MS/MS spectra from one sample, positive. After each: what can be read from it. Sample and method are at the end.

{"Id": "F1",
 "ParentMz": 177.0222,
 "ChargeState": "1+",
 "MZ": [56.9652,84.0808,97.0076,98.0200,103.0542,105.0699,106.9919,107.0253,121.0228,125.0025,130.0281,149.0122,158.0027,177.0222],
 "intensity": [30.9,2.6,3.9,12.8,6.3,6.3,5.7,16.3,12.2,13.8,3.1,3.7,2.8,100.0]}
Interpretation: Unassigned. Observed at 2.3 min.

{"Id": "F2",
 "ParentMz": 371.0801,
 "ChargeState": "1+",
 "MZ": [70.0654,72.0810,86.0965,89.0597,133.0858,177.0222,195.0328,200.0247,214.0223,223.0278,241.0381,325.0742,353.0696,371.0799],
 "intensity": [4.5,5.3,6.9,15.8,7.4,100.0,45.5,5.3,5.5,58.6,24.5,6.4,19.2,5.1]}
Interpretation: Likely metal adduct ion. This scan alone may not settle the call. Confidence 0.77. Observed at 2.3 min.

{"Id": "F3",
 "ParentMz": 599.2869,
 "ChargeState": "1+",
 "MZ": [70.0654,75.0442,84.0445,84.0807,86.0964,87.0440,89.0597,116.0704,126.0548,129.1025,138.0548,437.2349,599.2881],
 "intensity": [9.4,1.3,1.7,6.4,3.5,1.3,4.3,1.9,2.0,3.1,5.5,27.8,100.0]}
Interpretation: Mass differences fit C6H10O5 to 437.2349. Low-mass fragments fit 138.0548 C7H8NO2+, 129.1025 C6H13N2O+, 126.0548 C6H8NO2+, 116.0704 C5H10NO2+, 89.0597 C4H9O2+, 86.0964 C5H12N+, 84.0807 C5H10N+, 84.0445 C4H6NO+, 70.0654 C4H8N+. Observed at 2.4 min.

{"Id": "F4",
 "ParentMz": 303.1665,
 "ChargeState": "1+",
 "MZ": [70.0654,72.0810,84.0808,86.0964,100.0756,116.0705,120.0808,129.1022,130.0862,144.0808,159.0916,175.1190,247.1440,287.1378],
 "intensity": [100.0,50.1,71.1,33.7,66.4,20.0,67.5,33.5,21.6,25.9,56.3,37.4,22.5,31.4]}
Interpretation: Low-mass fragments fit 130.0862 C6H12NO2+, 129.1022 C6H13N2O+, 120.0808 C8H10N+, 116.0705 C5H10NO2+, 100.0756 C5H10NO+, 86.0964 C5H12N+, 84.0808 C5H10N+, 72.0810 C4H10N+, 70.0654 C4H8N+. Ranked ion formulas (unconfirmed): C12H23N4O5+, score 0.14. Observed at 2.4 min.

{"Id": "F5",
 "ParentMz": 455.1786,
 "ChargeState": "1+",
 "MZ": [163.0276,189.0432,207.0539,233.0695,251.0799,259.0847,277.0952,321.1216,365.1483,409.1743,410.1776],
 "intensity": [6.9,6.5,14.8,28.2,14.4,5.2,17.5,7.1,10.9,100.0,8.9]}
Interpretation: Likely metal adduct ion. Confidence 0.56. Observed at 2.4 min.

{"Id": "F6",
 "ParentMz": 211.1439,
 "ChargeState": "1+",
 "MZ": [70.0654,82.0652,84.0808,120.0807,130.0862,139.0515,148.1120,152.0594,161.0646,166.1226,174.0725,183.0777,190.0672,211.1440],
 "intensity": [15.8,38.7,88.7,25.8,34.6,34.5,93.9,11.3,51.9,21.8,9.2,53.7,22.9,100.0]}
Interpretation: Likely formula C11H18N2O2 ([M+H]+, ion C11H19N2O2+). This scan alone may not settle the call. Confidence 0.90. Observed at 2.4 min.
Peak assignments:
- 70.0654 = C4H8N+
- 82.0652 = C5H8N+
- 84.0808 = C5H10N+
- 120.0807 = C8H10N+ (C3H9NO2 lost)
- 130.0862 = C6H12NO2+ (C5H7N lost)
- 148.1120 = C10H14N+ (CH5NO2 lost)
- 166.1226 = C10H16NO+ (CH3NO lost)
- 211.1440 = C11H19N2O2+ (precursor)

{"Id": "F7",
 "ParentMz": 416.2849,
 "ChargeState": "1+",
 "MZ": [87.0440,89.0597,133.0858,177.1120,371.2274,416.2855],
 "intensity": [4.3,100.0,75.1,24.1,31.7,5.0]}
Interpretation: Likely formula C18H38O9 ([M+NH4]+, ion C18H42NO9+). Confidence 0.84. Observed at 2.4 min.
Possible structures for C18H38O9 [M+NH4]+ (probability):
- 3,6,9,12,15,18,21,24-octaoxahexacosan-1-ol, CCOCCOCCOCCOCCOCCOCCOCCOCCO: 0.41
- none of these: 0.59
Peak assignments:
- 87.0440 = C4H7O2+
- 89.0597 = C4H9O2+
- 177.1120 = C8H17O4+
- 371.2274 = C16H35O9+ (C2H7N lost)
- 416.2855 = C18H42NO9+ (precursor)

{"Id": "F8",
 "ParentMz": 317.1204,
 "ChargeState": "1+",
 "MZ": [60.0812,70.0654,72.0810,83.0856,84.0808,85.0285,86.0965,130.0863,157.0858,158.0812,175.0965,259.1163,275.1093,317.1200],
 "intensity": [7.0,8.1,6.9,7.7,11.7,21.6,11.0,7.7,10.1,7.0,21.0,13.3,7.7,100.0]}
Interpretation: Mass differences fit C2H2O to 275.1093. Low-mass fragments fit 158.0812 C7H12NO3+, 157.0858 C8H13O3+, 130.0863 C6H12NO2+, 86.0965 C5H12N+, 85.0285 C4H5O2+, 84.0808 C5H10N+, 83.0856 C6H11+, 72.0810 C4H10N+, 70.0654 C4H8N+, 60.0812 C3H10N+. Observed at 2.3 min.

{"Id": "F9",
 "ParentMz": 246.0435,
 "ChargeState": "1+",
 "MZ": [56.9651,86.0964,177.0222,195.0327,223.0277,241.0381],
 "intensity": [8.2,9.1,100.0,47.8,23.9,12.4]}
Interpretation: Likely calcium adduct ion: CaC11H12NO3+. Confidence 0.63. Observed at 2.3 min.

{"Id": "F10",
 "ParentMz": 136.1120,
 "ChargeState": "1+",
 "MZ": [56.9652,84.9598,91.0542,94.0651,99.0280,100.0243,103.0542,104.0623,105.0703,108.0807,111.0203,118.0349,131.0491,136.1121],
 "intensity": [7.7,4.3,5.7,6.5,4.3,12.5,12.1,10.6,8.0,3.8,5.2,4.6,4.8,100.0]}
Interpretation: Ion formula C9H14N+; adduct and structure open. Observed at 2.3 min.

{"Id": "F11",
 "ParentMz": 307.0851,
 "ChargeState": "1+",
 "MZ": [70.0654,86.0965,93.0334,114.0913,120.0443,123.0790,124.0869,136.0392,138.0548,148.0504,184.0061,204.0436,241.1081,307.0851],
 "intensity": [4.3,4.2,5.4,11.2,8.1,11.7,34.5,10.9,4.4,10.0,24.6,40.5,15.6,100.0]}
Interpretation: Likely Cc1cc(C)nc(NS(=O)(=O)c2ccc(NC=O)cc2)n1 (C13H14N4O3S, [M+H]+). Confidence 0.72. Observed at 2.3 min.
Possible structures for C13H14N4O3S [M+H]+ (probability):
- Cc1cc(C)nc(NS(=O)(=O)c2ccc(NC=O)cc2)n1: 0.72
- none of these: 0.28
Peak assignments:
- 70.0654 = C4H8N+
- 93.0334 = C6H5O+
- 120.0443 = C7H6NO+ from *c1ccc(NC=O)cc1
- 123.0790 = C6H9N3+•
- 124.0869 = C6H10N3+ from *Nc1nc(C)cc(C)n1
- 136.0392 = C7H6NO2+
- 138.0548 = C7H8NO2+
- 148.0504 = C7H6N3O+
- 184.0061 = C7H6NO3S+ from *S(=O)(=O)c1ccc(NC=O)cc1
- 204.0436 = C6H10N3O3S+
- 241.1081 = C13H13N4O+ (H2O2S lost)
- 307.0851 = C13H15N4O3S+ (precursor)

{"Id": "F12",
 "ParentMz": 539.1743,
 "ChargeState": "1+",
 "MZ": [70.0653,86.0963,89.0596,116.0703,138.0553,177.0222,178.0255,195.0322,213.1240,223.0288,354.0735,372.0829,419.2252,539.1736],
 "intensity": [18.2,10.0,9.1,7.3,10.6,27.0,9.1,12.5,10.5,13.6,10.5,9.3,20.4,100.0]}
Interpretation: Low-mass fragments fit 138.0553 C7H8NO2+, 116.0703 C5H10NO2+, 89.0596 C4H9O2+, 86.0963 C5H12N+, 70.0653 C4H8N+. Observed at 2.3 min.

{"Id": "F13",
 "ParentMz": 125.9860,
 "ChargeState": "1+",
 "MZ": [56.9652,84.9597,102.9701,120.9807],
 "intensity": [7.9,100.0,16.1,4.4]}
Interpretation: Likely calcium adduct ion: CaC3H4NO2+. Confidence 0.65. Observed at 2.4 min.

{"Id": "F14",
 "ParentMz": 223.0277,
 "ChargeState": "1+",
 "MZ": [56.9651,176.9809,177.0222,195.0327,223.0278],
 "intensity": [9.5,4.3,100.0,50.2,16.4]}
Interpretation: Likely calcium adduct ion: CaC9H11O4+. Confidence 0.56. Observed at 2.3 min.

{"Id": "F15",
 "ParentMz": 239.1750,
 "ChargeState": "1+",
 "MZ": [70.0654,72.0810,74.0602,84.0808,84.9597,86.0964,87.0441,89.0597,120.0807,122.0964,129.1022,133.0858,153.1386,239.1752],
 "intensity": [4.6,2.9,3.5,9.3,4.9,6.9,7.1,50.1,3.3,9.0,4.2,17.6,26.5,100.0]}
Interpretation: Ion formula C13H23N2O2+; adduct and structure open. This scan alone may not settle the call. Confidence 0.96. Observed at 2.3 min.
Peak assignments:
- 70.0654 = C4H8N+
- 72.0810 = C4H10N+
- 74.0602 = C3H8NO+
- 84.0808 = C5H10N+
- 86.0964 = C5H12N+
- 87.0441 = C4H7O2+
- 120.0807 = C8H10N+
- 122.0964 = C8H12N+
- 129.1022 = C6H13N2O+
- 153.1386 = C9H17N2+ (C4H6O2 lost)
- 239.1752 = C13H23N2O2+ (precursor)

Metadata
Sample origin: Homo sapiens
Mass spectrometer: Q Exactive
Study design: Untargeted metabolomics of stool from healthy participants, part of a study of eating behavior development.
Method: C18 RP-UHPLC, Q Exactive, positive mode
Clinical group: healthy
Extract: ethanol-water (9:1)
Material: stool
Title: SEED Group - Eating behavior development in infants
Tags: Metabolomics
